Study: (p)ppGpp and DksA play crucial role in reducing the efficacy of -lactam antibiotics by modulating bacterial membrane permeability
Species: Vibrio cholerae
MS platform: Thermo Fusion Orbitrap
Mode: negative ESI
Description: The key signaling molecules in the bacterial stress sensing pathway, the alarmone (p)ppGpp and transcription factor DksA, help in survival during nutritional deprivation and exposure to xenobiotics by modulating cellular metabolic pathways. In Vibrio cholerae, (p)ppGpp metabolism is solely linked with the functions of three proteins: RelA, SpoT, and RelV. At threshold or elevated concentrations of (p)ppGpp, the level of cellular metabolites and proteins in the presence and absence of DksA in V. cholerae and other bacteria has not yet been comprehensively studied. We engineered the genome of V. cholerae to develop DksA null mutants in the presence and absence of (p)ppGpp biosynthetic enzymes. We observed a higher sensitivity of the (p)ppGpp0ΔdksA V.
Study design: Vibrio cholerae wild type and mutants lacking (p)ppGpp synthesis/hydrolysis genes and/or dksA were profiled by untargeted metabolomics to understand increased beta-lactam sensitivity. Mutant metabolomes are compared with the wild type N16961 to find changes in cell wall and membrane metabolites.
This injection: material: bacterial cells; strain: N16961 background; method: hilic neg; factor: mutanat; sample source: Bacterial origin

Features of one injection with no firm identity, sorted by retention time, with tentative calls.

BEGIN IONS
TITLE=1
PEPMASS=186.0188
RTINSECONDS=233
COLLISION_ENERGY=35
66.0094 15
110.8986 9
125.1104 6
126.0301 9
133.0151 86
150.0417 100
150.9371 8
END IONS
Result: [M+Cl]- of C5H5N5O, probably guanine, Nc1nc(O)c2[nH]cnc2n1.
Ranked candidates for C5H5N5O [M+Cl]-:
  guanine, Nc1nc(O)c2[nH]cnc2n1, p=0.85
  something else, p=0.15
Fragment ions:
  m/z 150.0417 C5H4N5O- loss of HCl

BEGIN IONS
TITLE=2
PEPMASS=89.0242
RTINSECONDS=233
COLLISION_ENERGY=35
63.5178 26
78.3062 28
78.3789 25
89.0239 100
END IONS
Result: The ion is C3H5O3-. May be an in-source fragment.

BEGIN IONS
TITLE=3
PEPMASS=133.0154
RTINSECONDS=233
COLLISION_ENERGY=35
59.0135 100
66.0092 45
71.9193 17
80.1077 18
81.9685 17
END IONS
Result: The ion is C5HN4O-. May be an in-source fragment. The spectrum may be mixed.
